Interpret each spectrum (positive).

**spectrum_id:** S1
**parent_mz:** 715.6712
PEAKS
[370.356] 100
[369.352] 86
Formula candidates: C46H87N2O3+ (80% of fragment height). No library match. RT = 630 s

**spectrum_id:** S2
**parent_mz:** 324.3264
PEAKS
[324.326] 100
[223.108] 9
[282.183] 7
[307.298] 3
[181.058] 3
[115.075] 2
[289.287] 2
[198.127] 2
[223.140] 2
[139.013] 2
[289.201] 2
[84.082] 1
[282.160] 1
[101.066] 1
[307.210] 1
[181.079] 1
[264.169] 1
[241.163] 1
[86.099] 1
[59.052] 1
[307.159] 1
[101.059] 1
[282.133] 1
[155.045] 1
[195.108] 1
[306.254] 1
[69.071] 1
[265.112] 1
Neutral losses: NH3 to 307.298. No formula scored well. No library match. RT = 247 s

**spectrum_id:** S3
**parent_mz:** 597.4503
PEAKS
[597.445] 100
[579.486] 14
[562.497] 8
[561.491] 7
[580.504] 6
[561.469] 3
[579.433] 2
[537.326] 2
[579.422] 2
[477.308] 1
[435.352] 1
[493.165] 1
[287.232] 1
Ion formula probably C36H62NaO5+. This ion alone may not settle the call. RT = 134 s

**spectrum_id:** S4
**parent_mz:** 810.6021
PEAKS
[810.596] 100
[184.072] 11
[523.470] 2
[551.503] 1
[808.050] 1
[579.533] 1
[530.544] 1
The ion is C46H85NO8P+. RT = 578 s

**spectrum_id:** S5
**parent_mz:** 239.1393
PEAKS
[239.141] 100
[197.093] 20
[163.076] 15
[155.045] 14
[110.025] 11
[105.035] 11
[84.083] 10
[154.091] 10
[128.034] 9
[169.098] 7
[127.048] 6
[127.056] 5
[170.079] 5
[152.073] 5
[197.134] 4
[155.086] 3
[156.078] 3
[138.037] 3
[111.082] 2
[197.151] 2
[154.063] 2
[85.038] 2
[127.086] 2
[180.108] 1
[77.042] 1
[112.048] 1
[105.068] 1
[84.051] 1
Neutral losses: C3H6 to 197.093. Small ions: 155.045 C6H7N2O3+, 128.034 C5H6NO3+. Formula candidates: C12H19N2O3+ (44% of fragment height). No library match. RT = 441 s

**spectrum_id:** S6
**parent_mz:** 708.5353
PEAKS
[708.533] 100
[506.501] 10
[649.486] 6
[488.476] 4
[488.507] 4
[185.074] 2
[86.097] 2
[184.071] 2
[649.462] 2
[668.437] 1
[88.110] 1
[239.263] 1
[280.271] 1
Neutral losses: C3H9N to 649.462. Small ions: 86.097 C5H12N+. No formula scored well. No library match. RT = 332 s

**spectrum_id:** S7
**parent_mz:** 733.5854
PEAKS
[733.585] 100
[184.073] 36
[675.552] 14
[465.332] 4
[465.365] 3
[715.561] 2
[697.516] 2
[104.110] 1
Ion C40H82N2O7P+, likely [M+H]+ of C40H81N2O7P; structure open. Estimated probability 0.72. RT = 312 s.
Peak formulas, by exact mass: 184.073 C5H15NO4P+ | 465.332 C24H50O6P+ | 733.585 C40H82N2O7P+ (precursor)

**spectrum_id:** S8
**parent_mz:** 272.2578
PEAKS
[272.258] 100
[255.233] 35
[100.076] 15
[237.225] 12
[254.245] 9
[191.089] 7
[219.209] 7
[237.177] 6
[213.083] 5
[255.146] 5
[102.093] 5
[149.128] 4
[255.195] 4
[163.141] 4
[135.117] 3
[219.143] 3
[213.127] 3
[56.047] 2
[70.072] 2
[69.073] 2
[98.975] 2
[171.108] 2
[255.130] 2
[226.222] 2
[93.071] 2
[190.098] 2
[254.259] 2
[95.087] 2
Neutral losses: H2O to 254.245. No formula scored well. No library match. RT = 65 s

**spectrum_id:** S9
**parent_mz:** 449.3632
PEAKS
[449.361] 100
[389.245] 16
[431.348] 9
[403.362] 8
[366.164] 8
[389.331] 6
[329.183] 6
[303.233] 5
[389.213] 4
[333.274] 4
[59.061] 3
Ion formula probably C26H50NaO4+. This ion alone may not settle the call. RT = 139 s

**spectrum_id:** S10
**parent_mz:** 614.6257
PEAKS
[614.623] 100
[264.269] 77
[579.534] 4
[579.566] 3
Ion formula probably C42H80NO+. This ion alone may not settle the call. Estimated probability 0.71. RT = 536 s.
Peak formulas, by exact mass: 264.269 C18H34N+ | 614.623 C42H80NO+ (precursor)

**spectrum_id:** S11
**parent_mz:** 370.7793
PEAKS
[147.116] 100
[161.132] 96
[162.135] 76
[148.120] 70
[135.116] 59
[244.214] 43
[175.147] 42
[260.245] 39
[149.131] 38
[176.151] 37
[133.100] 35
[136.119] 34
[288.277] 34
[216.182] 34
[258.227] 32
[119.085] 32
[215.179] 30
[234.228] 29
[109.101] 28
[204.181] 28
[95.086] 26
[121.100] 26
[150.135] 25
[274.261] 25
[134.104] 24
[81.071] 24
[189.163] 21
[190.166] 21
Small ions: 161.132 C12H17+, 147.116 C11H15+, 135.116 C10H15+, 119.085 C9H11+, 109.101 C8H13+, 95.086 C7H11+. No formula scored well. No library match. RT = 640 s

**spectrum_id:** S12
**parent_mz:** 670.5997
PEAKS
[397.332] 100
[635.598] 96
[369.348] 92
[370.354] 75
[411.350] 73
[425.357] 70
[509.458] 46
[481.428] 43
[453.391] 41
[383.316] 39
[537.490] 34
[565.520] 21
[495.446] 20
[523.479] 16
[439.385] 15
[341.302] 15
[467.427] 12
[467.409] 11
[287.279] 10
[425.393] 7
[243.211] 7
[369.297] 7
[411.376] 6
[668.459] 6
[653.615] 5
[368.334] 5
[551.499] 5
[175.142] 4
Ion formula probably C40H80NO6+. RT = 537 s

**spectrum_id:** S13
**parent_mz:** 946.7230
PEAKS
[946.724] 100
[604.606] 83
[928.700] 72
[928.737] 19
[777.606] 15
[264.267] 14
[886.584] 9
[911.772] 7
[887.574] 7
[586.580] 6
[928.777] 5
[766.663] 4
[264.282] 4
No formula scored well. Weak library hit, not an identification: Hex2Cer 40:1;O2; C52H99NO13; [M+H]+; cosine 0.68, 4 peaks. RT = 459 s

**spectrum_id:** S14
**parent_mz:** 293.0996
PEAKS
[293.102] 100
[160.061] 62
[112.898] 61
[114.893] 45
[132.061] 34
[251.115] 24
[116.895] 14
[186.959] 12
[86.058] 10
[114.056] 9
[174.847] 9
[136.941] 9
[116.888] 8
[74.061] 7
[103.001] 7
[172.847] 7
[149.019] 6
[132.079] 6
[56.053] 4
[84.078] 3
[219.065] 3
Likely inorganic or metal-containing ion. A better scan would help confirm this. Estimated probability 0.74. RT = 21 s

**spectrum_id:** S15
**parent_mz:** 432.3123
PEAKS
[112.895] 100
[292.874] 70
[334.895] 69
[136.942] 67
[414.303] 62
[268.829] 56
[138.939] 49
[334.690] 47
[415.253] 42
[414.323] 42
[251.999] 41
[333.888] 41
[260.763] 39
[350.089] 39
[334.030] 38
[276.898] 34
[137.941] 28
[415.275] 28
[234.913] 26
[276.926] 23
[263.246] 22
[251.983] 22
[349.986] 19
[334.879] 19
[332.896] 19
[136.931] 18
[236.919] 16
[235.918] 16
Ion formula probably C26H42NO4+. Much of the strong signal is not assigned to this ion. RT = 21 s

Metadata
Source: Homo sapiens
Material: plasma
Data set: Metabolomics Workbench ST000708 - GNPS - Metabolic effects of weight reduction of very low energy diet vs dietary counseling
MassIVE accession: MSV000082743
